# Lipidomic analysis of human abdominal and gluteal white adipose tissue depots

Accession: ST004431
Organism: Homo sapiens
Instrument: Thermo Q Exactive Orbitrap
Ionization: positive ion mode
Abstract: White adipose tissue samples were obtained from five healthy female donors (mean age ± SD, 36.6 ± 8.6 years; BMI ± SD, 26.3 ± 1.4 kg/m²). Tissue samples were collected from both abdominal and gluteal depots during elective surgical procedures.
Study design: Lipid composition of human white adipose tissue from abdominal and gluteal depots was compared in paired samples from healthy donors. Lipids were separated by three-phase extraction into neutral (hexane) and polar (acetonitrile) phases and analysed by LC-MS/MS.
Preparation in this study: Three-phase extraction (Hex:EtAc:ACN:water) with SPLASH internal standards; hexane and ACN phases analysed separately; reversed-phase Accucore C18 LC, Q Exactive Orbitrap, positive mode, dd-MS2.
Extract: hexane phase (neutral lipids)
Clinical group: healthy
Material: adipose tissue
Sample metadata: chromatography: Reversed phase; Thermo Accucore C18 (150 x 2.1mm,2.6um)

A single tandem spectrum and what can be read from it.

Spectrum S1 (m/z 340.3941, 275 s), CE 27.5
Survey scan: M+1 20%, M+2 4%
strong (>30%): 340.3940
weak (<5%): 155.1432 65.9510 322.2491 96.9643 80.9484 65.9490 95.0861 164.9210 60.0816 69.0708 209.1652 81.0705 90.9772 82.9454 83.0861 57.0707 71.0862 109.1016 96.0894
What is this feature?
Fragments with one fitting formula: 109.1016 C8H13+, 95.0861 C7H11+, 83.0861 C6H11+, 81.0705 C6H9+, 71.0862 C5H11+, 69.0708 C5H9+, 60.0816 C3H10N+, 57.0707 C4H9+.
